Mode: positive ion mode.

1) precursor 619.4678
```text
59.0619 = 5
123.1175 = 2
135.1176 = 3
161.1323 = 5 <C12H17+>
233.1173 = 1
233.2283 = 2
251.1276 = 18 <C14H19O4+>
369.3514 = 80 <C27H45+>
370.3423 = 9
370.3672 = 12
398.3906 = 12
559.4003 = 19
559.4506 = 7 <C39H59O2+ (loss of C2H4O2)>
619.4770 = 100 <precursor>
```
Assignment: Ion formula probably C41H63O4+. This ion alone may not settle the call. It comes off at 7.4 min.

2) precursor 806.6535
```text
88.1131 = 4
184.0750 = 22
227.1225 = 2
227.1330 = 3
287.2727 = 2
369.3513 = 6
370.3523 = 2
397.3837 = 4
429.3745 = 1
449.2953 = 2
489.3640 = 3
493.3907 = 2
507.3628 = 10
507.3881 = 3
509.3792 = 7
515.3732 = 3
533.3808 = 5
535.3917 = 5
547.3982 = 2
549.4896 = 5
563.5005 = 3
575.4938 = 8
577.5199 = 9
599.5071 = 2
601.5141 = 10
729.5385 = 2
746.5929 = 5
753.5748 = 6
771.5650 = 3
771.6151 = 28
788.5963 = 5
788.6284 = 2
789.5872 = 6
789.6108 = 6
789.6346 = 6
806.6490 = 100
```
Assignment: Neutral losses: NH3 to 789.6346. Low-mass fragments fit 88.1131 C5H14N+. It comes off at 7.4 min.

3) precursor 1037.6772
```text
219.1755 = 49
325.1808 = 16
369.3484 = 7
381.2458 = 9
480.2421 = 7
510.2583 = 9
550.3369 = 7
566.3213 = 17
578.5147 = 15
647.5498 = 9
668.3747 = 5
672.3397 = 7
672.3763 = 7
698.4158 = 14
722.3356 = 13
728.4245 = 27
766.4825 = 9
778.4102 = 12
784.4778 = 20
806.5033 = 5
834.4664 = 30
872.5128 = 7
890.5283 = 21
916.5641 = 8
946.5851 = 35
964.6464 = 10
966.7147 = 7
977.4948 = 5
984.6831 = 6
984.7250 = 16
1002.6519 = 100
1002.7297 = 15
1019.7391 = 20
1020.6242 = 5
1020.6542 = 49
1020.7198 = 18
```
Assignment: Neutral losses: NH3 to 1020.6542, H2O + NH3 to 1002.6519. It comes off at 7.5 min.

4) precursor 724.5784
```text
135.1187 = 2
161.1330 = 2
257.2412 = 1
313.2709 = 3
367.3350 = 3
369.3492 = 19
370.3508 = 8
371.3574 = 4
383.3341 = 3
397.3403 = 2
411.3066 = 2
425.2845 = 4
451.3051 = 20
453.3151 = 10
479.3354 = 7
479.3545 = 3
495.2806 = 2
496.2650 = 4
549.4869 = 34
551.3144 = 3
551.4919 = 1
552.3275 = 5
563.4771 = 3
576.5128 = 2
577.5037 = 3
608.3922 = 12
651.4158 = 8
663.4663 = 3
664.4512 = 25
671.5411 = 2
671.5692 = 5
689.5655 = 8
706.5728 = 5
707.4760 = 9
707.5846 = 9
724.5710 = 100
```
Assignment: Neutral losses: H2O to 706.5728. Low-mass fragments fit 161.1330 C12H17+. It comes off at 7.6 min.

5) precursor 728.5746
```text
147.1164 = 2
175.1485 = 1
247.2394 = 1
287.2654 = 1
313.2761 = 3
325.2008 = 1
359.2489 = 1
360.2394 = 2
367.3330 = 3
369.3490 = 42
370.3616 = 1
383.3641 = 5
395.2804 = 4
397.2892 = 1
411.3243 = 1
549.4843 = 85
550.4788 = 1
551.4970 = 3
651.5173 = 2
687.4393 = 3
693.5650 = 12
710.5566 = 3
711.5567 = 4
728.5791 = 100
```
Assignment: Candidate ion formulas, none certain: C45H78NO6+, score 0.29; C40H78N3O8+, score 0.12. It comes off at 7.6 min.

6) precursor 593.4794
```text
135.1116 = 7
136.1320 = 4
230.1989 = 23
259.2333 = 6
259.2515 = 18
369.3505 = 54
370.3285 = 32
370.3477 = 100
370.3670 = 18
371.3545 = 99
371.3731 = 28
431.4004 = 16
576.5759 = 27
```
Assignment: Composition C40H63O3+; not identified further. What was isolated is the M+2 isotope of that ion. It comes off at 8.1 min.

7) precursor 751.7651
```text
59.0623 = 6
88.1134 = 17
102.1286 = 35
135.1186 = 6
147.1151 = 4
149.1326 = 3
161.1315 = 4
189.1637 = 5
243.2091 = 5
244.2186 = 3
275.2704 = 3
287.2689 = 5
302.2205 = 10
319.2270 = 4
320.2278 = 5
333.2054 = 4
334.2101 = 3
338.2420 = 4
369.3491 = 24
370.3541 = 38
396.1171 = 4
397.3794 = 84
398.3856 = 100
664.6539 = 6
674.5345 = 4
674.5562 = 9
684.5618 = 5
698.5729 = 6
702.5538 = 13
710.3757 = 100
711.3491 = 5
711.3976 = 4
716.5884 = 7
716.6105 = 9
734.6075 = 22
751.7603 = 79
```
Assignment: Low-mass fragments fit 102.1286 C6H16N+, 88.1134 C5H14N+. It comes off at 9.0 min.

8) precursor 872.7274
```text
184.0751 = 3
261.2169 = 1
277.2139 = 4
545.4173 = 1
561.4819 = 8
563.4883 = 1
563.5110 = 2
573.4489 = 11 <C36H61O5+>
575.4629 = 7 <C36H63O5+>
575.4924 = 5
576.4980 = 2
577.4752 = 1
577.5109 = 5
578.5051 = 2
585.4484 = 2
589.4636 = 1
589.4805 = 2
590.4609 = 1
592.4860 = 1
598.4947 = 3
599.4594 = 5
599.4884 = 7 <C35H67O7+>
601.4970 = 4
613.4763 = 11
615.4910 = 9
616.4883 = 2
812.5628 = 2
837.6906 = 6 <C54H93O6+ (loss of H2O + NH3)>
855.7117 = 100 <C54H95O7+ (loss of NH3)>
872.7260 = 99 <precursor>
```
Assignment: Ion C54H98NO7+, likely [M+NH4]+ of C54H94O7; structure open. Likely class: Glycerolipids. It comes off at 9.1 min.

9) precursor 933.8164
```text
88.1131 = 20 <C5H14N+>
293.2098 = 19 <C18H29O3+>
294.2142 = 10
577.5175 = 9
578.5171 = 17 <C36H68NO4+>
579.5286 = 5
580.5353 = 9
604.5319 = 9 <C38H70NO4+>
605.4680 = 6
605.5416 = 33 <C34H73N2O6+>
606.4748 = 7 <C36H64NO6+>
606.5482 = 63 <C38H72NO4+>
614.4747 = 4
616.4925 = 7
631.4881 = 49
632.4904 = 100
633.5017 = 41
634.5062 = 86 <C38H68NO6+>
659.5233 = 6
660.5232 = 19
802.6437 = 5
880.7332 = 7
898.7435 = 45
915.8274 = 9
916.7550 = 42
```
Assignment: Ion formula probably C57H109N2O7+. This ion alone may not settle the call. It comes off at 9.4 min.

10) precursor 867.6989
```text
263.2363 = 1
313.2705 = 1
317.2075 = 1 <C18H30NaO3+>
549.4843 = 2
550.4717 = 1
550.4927 = 1
551.4971 = 6 <C33H68NaO4+>
552.5001 = 12
575.4977 = 5 <C35H68NaO4+>
576.4999 = 12
577.5157 = 2
578.5225 = 3
594.5153 = 1
611.4567 = 2
832.7407 = 4
849.7465 = 1
850.7490 = 2
864.9023 = 1
867.6977 = 100 <precursor>
```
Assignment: Composition C53H96NaO7+; not identified further. Likely class: Glycerolipids. This ion alone may not settle the call. It comes off at 9.4 min.

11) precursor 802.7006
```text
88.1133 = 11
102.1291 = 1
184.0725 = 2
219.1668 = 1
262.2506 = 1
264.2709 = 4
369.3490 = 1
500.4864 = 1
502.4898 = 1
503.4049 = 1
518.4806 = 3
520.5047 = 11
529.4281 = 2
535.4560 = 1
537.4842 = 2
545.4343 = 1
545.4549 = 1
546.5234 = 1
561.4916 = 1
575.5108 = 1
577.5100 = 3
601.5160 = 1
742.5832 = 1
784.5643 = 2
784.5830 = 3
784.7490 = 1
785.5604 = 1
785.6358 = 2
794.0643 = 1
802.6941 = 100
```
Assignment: Low-mass fragments fit 102.1291 C6H16N+, 88.1133 C5H14N+. It comes off at 9.7 min.

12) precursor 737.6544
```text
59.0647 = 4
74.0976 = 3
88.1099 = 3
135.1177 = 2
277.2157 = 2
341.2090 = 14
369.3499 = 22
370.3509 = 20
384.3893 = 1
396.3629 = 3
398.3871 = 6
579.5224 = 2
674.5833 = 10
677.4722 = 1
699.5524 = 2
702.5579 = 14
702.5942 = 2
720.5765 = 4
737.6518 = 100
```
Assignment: Low-mass fragments fit 135.1177 C10H15+, 74.0976 C4H12N+. It comes off at 9.8 min.

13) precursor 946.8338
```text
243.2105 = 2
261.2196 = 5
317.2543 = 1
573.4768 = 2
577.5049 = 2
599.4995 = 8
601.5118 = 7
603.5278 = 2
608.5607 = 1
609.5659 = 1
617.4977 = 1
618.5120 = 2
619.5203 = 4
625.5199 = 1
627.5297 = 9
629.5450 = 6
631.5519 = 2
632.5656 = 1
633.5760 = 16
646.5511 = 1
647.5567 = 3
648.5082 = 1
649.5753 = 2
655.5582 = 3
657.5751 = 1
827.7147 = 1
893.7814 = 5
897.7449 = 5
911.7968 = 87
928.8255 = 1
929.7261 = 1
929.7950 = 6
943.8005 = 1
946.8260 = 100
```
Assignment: Ion formula probably C59H110NO7+. What was isolated is the M+2 isotope of that ion. It comes off at 9.9 min.

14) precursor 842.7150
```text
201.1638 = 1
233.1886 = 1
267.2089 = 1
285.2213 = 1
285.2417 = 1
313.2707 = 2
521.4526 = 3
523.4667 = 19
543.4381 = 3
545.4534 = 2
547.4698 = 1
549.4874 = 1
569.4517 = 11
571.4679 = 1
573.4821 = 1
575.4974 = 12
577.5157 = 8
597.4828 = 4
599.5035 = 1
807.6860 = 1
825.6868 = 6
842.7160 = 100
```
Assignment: Composition C53H96NO6+; not identified further. It comes off at 9.9 min.

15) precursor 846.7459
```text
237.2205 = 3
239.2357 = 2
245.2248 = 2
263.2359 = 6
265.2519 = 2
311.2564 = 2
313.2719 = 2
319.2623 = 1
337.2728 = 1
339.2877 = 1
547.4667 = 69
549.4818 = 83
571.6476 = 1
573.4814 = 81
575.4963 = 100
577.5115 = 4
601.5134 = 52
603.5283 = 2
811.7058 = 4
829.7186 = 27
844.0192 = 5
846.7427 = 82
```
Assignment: Ion formula probably C53H98NO6+. What was isolated is the M+2 isotope of that ion. It comes off at 10.1 min.

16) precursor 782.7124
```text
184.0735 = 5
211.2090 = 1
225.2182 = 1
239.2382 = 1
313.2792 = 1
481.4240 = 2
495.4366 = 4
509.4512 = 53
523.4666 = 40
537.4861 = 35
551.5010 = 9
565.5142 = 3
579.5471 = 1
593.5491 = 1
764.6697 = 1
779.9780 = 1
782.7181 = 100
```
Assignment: Ion formula probably C48H94NO6+. What was isolated is the M+2 isotope of that ion. It comes off at 10.2 min.

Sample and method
Species: Rattus norvegicus
Feeding state: Fed
Method: reversed phase LC-QTOF
Time: 52 weeks of diet
Material: plasma
Treatment: ad libitum feeding
Genotype: low capacity runner
Project: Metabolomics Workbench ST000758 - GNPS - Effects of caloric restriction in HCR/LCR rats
